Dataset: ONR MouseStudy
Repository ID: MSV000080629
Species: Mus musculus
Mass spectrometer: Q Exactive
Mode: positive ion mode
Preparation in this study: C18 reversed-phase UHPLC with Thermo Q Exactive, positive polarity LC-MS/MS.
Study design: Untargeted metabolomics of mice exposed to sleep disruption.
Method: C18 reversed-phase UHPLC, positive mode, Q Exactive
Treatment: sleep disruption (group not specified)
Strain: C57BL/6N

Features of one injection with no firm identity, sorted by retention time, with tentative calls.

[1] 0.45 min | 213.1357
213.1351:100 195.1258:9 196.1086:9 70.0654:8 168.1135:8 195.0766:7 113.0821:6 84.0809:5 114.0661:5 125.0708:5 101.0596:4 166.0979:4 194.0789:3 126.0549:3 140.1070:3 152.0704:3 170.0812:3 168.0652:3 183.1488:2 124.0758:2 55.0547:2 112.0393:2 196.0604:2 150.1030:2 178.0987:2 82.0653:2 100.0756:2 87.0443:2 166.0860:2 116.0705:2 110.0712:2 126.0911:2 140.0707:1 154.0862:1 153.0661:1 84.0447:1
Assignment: Tentative composition C9H17N4O2+. Confidence 0.85.
Peak formulas, by exact mass: 55.0547 = C4H7+ | 70.0654 = C4H8N+ | 82.0653 = C5H8N+ | 84.0447 = C4H6NO+ | 84.0809 = C5H10N+ | 87.0443 = C4H7O2+ | 100.0756 = C5H10NO+ | 101.0596 = C5H9O2+ | 110.0712 = C5H8N3+ | 112.0393 = C5H6NO2+ | 113.0821 = C4H9N4+ | 114.0661 = C4H8N3O+ loss of C5H9NO | 116.0705 = C5H10NO2+ loss of C4H7N3 | 124.0758 = C7H10NO+ loss of C2H7N3O | 125.0708 = C6H9N2O+ loss of C3H8N2O | 126.0549 = C6H8NO2+ loss of C3H9N3 | 126.0911 = C7H12NO+ loss of C2H5N3O | 140.0707 = C7H10NO2+ loss of C2H7N3 | 140.1070 = C8H14NO+ loss of CH3N3O | 150.1030 = C8H12N3+ loss of CH5NO2 | 152.0704 = C8H10NO2+ loss of CH7N3 | 153.0661 = C7H9N2O2+ loss of C2H8N2 | 154.0862 = C8H12NO2+ loss of CH5N3 | 166.0979 = C8H12N3O+ loss of CH5NO | 168.1135 = C8H14N3O+ loss of CH3NO | 196.1086 = C9H14N3O2+ loss of NH3 | 213.1351 = C9H17N4O2+ (precursor)

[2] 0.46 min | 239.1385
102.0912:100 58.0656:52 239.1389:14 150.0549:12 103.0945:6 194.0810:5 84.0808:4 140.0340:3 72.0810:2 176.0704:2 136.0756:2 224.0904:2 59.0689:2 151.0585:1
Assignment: C12H19N2O3+; most likely C12H18N2O3 as [M+H]+. No structure assigned. A better scan would help confirm this. Confidence 0.83.
Ranked candidates for C12H18N2O3 [M+H]+: 15% 1-(1,3-benzodioxol-5-ylamino)-3-(dimethylamino)propan-2-ol, CN(C)CC(O)CNc1ccc2c(c1)OCO2 | 85% other
Peak formulas, by exact mass: 58.0656 = C3H8N+ | 102.0912 = C5H12NO+ | 150.0549 = C8H8NO2+ loss of C4H11NO | 194.0810 = C10H12NO3+ loss of C2H7N | 239.1389 = C12H19N2O3+ (precursor)

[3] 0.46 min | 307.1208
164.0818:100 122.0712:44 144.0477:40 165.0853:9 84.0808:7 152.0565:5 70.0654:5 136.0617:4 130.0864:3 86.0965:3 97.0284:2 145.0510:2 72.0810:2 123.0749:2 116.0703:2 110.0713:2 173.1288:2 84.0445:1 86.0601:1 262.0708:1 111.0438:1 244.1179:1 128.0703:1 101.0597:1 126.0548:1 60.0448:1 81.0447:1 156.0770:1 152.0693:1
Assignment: C14H19N4O2S+; most likely C14H19N4O2S as [M]+. No structure assigned. Confidence 0.88.
Ranked candidates for C14H19N4O2S [M]+: 16% CC(=O)Nc1nc(C)ncc1C[n+]1csc(CCO)c1C (in silico) | 8% CC(=O)OCCc1sc[n+](Cc2cnc(C)nc2N)c1C | 5% CC(=O)Nc1ccc(C[n+]2csc(CCO)c2C)c(N)n1 | 71% other
Peak formulas, by exact mass: 70.0654 = C4H8N+ | 84.0808 = C5H10N+ | 122.0712 = C6H8N3+ | 144.0477 = C6H10NOS+ | 164.0818 = C8H10N3O+

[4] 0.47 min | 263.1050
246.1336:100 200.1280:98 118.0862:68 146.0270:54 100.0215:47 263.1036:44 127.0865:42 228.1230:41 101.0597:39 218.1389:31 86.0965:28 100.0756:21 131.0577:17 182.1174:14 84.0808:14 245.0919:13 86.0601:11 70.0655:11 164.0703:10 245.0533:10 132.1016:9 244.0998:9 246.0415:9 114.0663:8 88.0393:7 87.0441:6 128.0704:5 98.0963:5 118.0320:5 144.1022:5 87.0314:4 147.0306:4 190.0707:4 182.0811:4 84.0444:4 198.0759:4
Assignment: Small ions: 118.0862 C5H12NO2+, 98.0963 C6H12N+, 88.0393 C3H6NO2+, 87.0441 C4H7O2+, 86.0965 C5H12N+, 86.0601 C4H8NO+, 84.0808 C5H10N+, 70.0655 C4H8N+. Possible markers: 86.0965 (leucine or isoleucine immonium).

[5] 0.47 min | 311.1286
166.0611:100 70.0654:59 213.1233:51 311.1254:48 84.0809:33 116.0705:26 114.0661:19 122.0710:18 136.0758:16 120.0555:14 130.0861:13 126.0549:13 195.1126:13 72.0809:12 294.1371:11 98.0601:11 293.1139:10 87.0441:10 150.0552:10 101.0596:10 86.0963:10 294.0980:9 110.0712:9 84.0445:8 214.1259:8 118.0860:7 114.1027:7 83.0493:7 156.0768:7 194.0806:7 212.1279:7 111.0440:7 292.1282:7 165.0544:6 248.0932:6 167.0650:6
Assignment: Small ions: 136.0758 C8H10NO+, 122.0710 C6H8N3+, 120.0555 C6H6N3+, 118.0860 C5H12NO2+, 116.0705 C5H10NO2+, 114.0661 C4H8N3O+, 110.0712 C5H8N3+, 98.0601 C5H8NO+, 87.0441 C4H7O2+, 86.0963 C5H12N+, 84.0809 C5H10N+, 84.0445 C4H6NO+, 83.0493 C5H7O+, 72.0809 C4H10N+, 70.0654 C4H8N+. Possible markers: 136.0758 (tyrosine immonium), 84.0809 (lysine or pipecolate immonium), 70.0654 (proline immonium).

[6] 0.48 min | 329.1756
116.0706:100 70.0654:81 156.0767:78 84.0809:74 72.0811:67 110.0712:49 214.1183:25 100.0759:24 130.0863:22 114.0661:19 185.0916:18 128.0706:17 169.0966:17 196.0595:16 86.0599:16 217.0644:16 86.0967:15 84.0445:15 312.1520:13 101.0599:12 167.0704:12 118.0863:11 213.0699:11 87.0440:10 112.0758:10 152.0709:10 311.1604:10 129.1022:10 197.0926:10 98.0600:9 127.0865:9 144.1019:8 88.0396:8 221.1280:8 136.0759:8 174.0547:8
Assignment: Small ions: 156.0767 C6H10N3O2+, 152.0709 C8H10NO2+, 144.1019 C7H14NO2+, 136.0759 C8H10NO+, 130.0863 C6H12NO2+, 129.1022 C6H13N2O+, 118.0863 C5H12NO2+, 116.0706 C5H10NO2+, 114.0661 C4H8N3O+, 112.0758 C6H10NO+, 110.0712 C5H8N3+, 101.0599 C5H9O2+, 100.0759 C5H10NO+, 88.0396 C3H6NO2+, 87.0440 C4H7O2+, 86.0967 C5H12N+, 86.0599 C4H8NO+, 84.0809 C5H10N+, 84.0445 C4H6NO+, 72.0811 C4H10N+, 70.0654 C4H8N+. Possible markers: 110.0712 (histidine immonium), 86.0967 (leucine or isoleucine immonium), 84.0809 (lysine or pipecolate immonium).

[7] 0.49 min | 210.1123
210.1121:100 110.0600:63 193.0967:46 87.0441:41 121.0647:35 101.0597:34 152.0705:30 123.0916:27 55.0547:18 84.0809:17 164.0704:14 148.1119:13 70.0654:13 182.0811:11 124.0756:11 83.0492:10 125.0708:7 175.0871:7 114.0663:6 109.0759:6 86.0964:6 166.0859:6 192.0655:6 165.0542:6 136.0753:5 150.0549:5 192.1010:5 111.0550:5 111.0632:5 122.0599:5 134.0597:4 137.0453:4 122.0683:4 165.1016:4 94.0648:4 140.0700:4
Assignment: C11H16NO3+; most likely C11H15NO3 as [M+H]+. No structure assigned. Confidence 0.71.
Peak formulas, by exact mass: 55.0547 = C4H7+ | 70.0654 = C4H8N+ | 83.0492 = C5H7O+ | 84.0809 = C5H10N+ | 86.0964 = C5H12N+ | 87.0441 = C4H7O2+ | 94.0648 = C6H8N+ | 101.0597 = C5H9O2+ | 110.0600 = C6H8NO+ | 121.0647 = C8H9O+ loss of C3H7NO2 | 122.0599 = C7H8NO+ loss of C4H8O2 | 124.0756 = C7H10NO+ loss of C4H6O2 | 134.0597 = C8H8NO+ loss of C3H8O2 | 136.0753 = C8H10NO+ loss of C3H6O2 | 140.0700 = C7H10NO2+ loss of C4H6O | 148.1119 = C10H14N+ loss of CH2O3 | 150.0549 = C8H8NO2+ loss of C3H8O | 152.0705 = C8H10NO2+ loss of C3H6O | 164.0704 = C9H10NO2+ loss of C2H6O | 165.0542 = C9H9O3+ loss of C2H7N | 166.0859 = C9H12NO2+ loss of C2H4O | 182.0811 = C9H12NO3+ loss of C2H4 | 192.1010 = C11H14NO2+ loss of H2O | 210.1121 = C11H16NO3+ (precursor)

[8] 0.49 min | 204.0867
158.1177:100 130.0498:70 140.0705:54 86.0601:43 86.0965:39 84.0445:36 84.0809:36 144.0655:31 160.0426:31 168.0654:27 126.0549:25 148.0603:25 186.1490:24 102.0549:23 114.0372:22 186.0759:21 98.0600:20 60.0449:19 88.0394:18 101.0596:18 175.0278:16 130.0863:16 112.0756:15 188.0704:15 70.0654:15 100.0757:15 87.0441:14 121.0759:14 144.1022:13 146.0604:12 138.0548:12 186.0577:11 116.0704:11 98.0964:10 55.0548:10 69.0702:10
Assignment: C8H14NO5+; most likely C8H13NO5 as [M+H]+. No structure assigned. Class: Carboxylic acids and derivatives. Confidence 0.94.
Peak formulas, by exact mass: 55.0548 = C4H7+ | 60.0449 = C2H6NO+ | 69.0702 = C5H9+ | 70.0654 = C4H8N+ | 84.0445 = C4H6NO+ | 84.0809 = C5H10N+ | 86.0601 = C4H8NO+ | 86.0965 = C5H12N+ | 87.0441 = C4H7O2+ | 88.0394 = C3H6NO2+ | 98.0600 = C5H8NO+ | 98.0964 = C6H12N+ | 100.0757 = C5H10NO+ | 101.0596 = C5H9O2+ | 102.0549 = C4H8NO2+ | 112.0756 = C6H10NO+ loss of C2H4O4 | 116.0704 = C5H10NO2+ loss of C3H4O3 | 126.0549 = C6H8NO2+ loss of C2H6O3 | 130.0498 = C5H8NO3+ loss of C3H6O2 | 130.0863 = C6H12NO2+ loss of C2H2O3 | 138.0548 = C7H8NO2+ loss of CH6O3 | 140.0705 = C7H10NO2+ loss of CH2O2 + H2O | 144.0655 = C6H10NO3+ loss of C2H4O2 | 148.0603 = C5H10NO4+ loss of C3H4O | 168.0654 = C8H10NO3+ loss of 2 H2O | 186.0759 = C8H12NO4+ loss of H2O

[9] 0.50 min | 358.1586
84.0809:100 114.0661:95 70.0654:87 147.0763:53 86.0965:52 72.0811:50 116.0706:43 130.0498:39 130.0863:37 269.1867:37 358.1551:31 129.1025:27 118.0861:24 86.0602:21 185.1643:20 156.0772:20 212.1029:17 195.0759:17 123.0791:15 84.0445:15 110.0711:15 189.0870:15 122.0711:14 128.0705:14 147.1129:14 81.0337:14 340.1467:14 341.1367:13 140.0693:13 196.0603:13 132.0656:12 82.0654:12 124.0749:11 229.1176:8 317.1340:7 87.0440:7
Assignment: Tentative composition C15H24N3O7+. Another ion of the same compound would help confirm this. Confidence 0.62.
Peak formulas, by exact mass: 70.0654 = C4H8N+ | 72.0811 = C4H10N+ | 81.0337 = C5H5O+ | 82.0654 = C5H8N+ | 84.0445 = C4H6NO+ | 84.0809 = C5H10N+ | 86.0602 = C4H8NO+ | 86.0965 = C5H12N+ | 87.0440 = C4H7O2+ | 110.0711 = C5H8N3+ | 114.0661 = C4H8N3O+ | 116.0706 = C5H10NO2+ | 118.0861 = C5H12NO2+ | 122.0711 = C6H8N3+ | 123.0791 = C6H9N3+• | 124.0749 = C7H10NO+ | 128.0705 = C6H10NO2+ | 129.1025 = C6H13N2O+ | 130.0498 = C5H8NO3+ | 130.0863 = C6H12NO2+ | 132.0656 = C5H10NO3+ | 147.0763 = C5H11N2O3+ | 147.1129 = C6H15N2O2+ | 156.0772 = C6H10N3O2+ | 185.1643 = C10H21N2O+ | 189.0870 = C7H13N2O4+ | 195.0759 = C9H11N2O3+ | 196.0603 = C9H10NO4+ | 212.1029 = C9H14N3O3+ | 229.1176 = C10H17N2O4+ | 317.1340 = C13H21N2O7+ loss of C2H3N

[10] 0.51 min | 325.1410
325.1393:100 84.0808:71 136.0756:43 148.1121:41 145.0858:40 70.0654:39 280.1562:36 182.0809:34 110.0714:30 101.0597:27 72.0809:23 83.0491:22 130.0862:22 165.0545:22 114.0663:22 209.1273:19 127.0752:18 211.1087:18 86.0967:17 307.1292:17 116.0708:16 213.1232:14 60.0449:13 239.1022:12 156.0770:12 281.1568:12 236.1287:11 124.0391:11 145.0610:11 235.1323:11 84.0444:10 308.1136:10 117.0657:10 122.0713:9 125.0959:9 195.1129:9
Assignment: C15H21N2O6+; most likely C15H20N2O6 as [M+H]+. No structure assigned. A better scan would help confirm this. Confidence 0.77.
Peak formulas, by exact mass: 60.0449 = C2H6NO+ | 70.0654 = C4H8N+ | 72.0809 = C4H10N+ | 83.0491 = C5H7O+ | 84.0444 = C4H6NO+ | 84.0808 = C5H10N+ | 86.0967 = C5H12N+ | 101.0597 = C5H9O2+ | 116.0708 = C5H10NO2+ | 117.0657 = C4H9N2O2+ | 124.0391 = C6H6NO2+ | 125.0959 = C8H13O+ | 127.0752 = C7H11O2+ | 130.0862 = C6H12NO2+ | 136.0756 = C8H10NO+ | 145.0610 = C5H9N2O3+ | 145.0858 = C7H13O3+ | 148.1121 = C10H14N+ | 165.0545 = C9H9O3+ | 182.0809 = C9H12NO3+ | 195.1129 = C10H15N2O2+ | 209.1273 = C11H17N2O2+ | 211.1087 = C10H15N2O3+ | 213.1232 = C10H17N2O3+ | 235.1323 = C14H19O3+ loss of CH2N2O3 | 236.1287 = C13H18NO3+ loss of C2H3NO3 | 239.1022 = C11H15N2O4+ loss of C4H6O2 | 307.1292 = C15H19N2O5+ loss of H2O | 308.1136 = C15H18NO6+ loss of NH3 | 325.1393 = C15H21N2O6+ (precursor)

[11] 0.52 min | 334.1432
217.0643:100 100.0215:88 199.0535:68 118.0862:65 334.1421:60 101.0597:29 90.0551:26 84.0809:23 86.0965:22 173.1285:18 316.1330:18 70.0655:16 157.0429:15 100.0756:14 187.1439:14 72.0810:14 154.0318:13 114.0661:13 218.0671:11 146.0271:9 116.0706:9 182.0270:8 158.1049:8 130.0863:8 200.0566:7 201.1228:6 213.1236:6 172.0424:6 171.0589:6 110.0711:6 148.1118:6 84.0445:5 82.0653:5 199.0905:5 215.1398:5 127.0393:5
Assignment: Losses from the precursor: H2O to 316.1330. Ranked ion formulas (unconfirmed): C13H24N3O5S+ 0.56. If right, neutral C13H23N3O5S, [M+H]+. Assuming C13H24N3O5S+: fragment formulas: 316.1330 C13H22N3O4S+, 217.0643 C8H13N2O3S+, 215.1398 C10H19N2O3+, 213.1236 C10H17N2O3+, 201.1228 C9H17N2O3+, 199.0905 C9H15N2OS+, 199.0535 C8H11N2O2S+, 187.1439 C9H19N2O2+, 182.0270 C8H8NO2S+, 173.1285 C8H17N2O2+, 172.0424 C7H10NO2S+, 171.0589 C7H11N2OS+, 157.0429 C6H9N2OS+, 154.0318 C7H8NOS+, 148.1118 C10H14N+, 146.0271 C5H8NO2S+, 130.0863 C6H12NO2+, 127.0393 C6H7O3+, 118.0862 C5H12NO2+, 116.0706 C5H10NO2+, 114.0661 C4H8N3O+, 110.0711 C5H8N3+, 101.0597 C5H9O2+, 100.0756 C5H10NO+, 100.0215 C4H6NS+, 90.0551 C3H8NO2+, 86.0965 C5H12N+, 84.0809 C5H10N+, 84.0445 C4H6NO+, 82.0653 C5H8N+, 72.0810 C4H10N+, 70.0655 C4H8N+.

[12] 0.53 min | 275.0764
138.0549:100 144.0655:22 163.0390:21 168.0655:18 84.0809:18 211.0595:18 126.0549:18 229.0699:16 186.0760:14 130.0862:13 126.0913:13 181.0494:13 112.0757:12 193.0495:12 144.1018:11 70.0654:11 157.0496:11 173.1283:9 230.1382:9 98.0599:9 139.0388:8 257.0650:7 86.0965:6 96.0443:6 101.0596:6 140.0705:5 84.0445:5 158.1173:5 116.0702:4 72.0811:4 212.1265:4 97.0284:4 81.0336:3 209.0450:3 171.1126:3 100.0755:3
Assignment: Tentative composition C10H12N4NaO4+. A better scan would help confirm this. Confidence 0.68.
Ranked candidates for C10H12N4O4 [M+Na]+: 18% Deoxyinosine, O=c1[nH]cnc2c1ncn2C1CC(O)C(CO)O1 | 82% other
Peak formulas, by exact mass: 70.0654 = C4H8N+ | 72.0811 = C4H10N+ | 84.0445 = C4H6NO+ | 84.0809 = C5H10N+ | 96.0443 = C5H6NO+ | 98.0599 = C5H8NO+ | 101.0596 = C5H9O2+ | 112.0757 = C6H10NO+ | 116.0702 = C5H10NO2+ | 126.0549 = C6H8NO2+ | 126.0913 = C7H12NO+ | 138.0549 = C7H8NO2+ | 139.0388 = C7H7O3+ | 140.0705 = C7H10NO2+ | 144.0655 = C6H10NO3+ | 157.0496 = C7H9O4+ | 168.0655 = C8H10NO3+ | 186.0760 = C8H12NO4+ loss of C2N3Na | 211.0595 = C9H8N4NaO+ loss of CH2O2 + H2O | 229.0699 = C9H10N4NaO2+ loss of CH2O2 | 257.0650 = C10H10N4NaO3+ loss of H2O

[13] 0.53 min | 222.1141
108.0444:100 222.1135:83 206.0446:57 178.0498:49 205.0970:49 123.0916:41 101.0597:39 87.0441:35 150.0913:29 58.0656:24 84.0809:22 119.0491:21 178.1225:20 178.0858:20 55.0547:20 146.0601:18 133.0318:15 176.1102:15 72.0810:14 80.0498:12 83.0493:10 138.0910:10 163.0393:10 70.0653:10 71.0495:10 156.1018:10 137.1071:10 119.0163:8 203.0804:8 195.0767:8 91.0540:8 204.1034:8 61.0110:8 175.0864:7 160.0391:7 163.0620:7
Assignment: C12H16NO3+; most likely C12H15NO3 as [M+H]+. No structure assigned. Confidence 0.79.
Peak formulas, by exact mass: 55.0547 = C4H7+ | 58.0656 = C3H8N+ | 70.0653 = C4H8N+ | 71.0495 = C4H7O+ | 72.0810 = C4H10N+ | 80.0498 = C5H6N+ | 83.0493 = C5H7O+ | 84.0809 = C5H10N+ | 87.0441 = C4H7O2+ | 91.0540 = C7H7+ | 101.0597 = C5H9O2+ | 108.0444 = C6H6NO+ | 119.0491 = C8H7O+ | 138.0910 = C8H12NO+ loss of C4H4O2 | 146.0601 = C9H8NO+ loss of C3H8O2 | 150.0913 = C9H12NO+ loss of C3H4O2 | 156.1018 = C8H14NO2+ loss of C4H2O | 160.0391 = C9H6NO2+ loss of C3H10O | 163.0393 = C9H7O3+ loss of C3H9N | 178.0498 = C9H8NO3+ loss of C3H8 | 178.0858 = C10H12NO2+ loss of C2H4O | 178.1225 = C11H16NO+ loss of CO2 | 222.1135 = C12H16NO3+ (precursor)

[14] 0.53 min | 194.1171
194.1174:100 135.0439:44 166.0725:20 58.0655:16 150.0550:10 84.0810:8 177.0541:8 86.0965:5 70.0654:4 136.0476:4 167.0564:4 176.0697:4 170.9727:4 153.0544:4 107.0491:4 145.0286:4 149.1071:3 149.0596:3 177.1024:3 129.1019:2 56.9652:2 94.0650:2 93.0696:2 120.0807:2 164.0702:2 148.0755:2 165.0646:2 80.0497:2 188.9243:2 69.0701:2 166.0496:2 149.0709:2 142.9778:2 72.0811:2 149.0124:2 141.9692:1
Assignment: C11H16NO2+; most likely C11H15NO2 as [M+H]+. No structure assigned. Confidence 0.76.
Peak formulas, by exact mass: 58.0655 = C3H8N+ | 69.0701 = C5H9+ | 70.0654 = C4H8N+ | 72.0811 = C4H10N+ | 80.0497 = C5H6N+ | 84.0810 = C5H10N+ | 86.0965 = C5H12N+ | 93.0696 = C7H9+ | 94.0650 = C6H8N+ | 107.0491 = C7H7O+ loss of C4H9NO | 120.0807 = C8H10N+ loss of C3H6O2 | 135.0439 = C8H7O2+ loss of C3H9N | 148.0755 = C9H10NO+ loss of C2H6O | 149.0596 = C9H9O2+ loss of C2H7N | 150.0550 = C8H8NO2+ loss of C3H8 | 164.0702 = C9H10NO2+ loss of C2H6 | 194.1174 = C11H16NO2+ (precursor)

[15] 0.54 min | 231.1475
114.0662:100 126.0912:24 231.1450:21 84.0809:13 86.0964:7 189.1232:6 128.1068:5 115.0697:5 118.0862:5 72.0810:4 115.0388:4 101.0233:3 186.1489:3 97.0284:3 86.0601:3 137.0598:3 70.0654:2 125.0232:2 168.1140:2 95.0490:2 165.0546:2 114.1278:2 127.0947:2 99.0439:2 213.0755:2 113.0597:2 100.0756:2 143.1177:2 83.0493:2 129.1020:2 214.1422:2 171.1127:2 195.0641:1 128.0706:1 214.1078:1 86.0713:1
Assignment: Small ions: 86.0964 C5H12N+, 84.0809 C5H10N+.

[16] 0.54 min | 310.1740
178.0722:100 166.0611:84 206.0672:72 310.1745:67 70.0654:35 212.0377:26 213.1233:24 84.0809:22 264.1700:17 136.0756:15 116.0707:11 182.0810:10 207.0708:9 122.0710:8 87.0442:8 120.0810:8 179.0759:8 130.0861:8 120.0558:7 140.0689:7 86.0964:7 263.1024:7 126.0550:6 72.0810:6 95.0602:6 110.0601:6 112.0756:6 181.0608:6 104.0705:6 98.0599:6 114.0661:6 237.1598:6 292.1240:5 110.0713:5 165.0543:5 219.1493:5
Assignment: Tentative composition C15H24N3O4+. A better scan would help confirm this. Confidence 0.82.
Peak formulas, by exact mass: 70.0654 = C4H8N+ | 72.0810 = C4H10N+ | 84.0809 = C5H10N+ | 86.0964 = C5H12N+ | 87.0442 = C4H7O2+ | 95.0602 = C5H7N2+ | 98.0599 = C5H8NO+ | 104.0705 = C4H10NO2+ | 110.0601 = C6H8NO+ | 110.0713 = C5H8N3+ | 112.0756 = C6H10NO+ | 114.0661 = C4H8N3O+ | 116.0707 = C5H10NO2+ | 120.0558 = C6H6N3+ | 120.0810 = C8H10N+ | 122.0710 = C6H8N3+ | 126.0550 = C6H8NO2+ | 130.0861 = C6H12NO2+ | 136.0756 = C8H10NO+ | 165.0543 = C9H9O3+ | 166.0611 = C7H8N3O2+ | 181.0608 = C8H9N2O3+ | 182.0810 = C9H12NO3+ | 213.1233 = C10H17N2O3+ loss of C5H7NO | 219.1493 = C13H19N2O+ loss of C2H5NO3 | 237.1598 = C13H21N2O2+ loss of C2H3NO2 | 264.1700 = C14H22N3O2+ loss of CH2O2 | 310.1745 = C15H24N3O4+ (precursor)
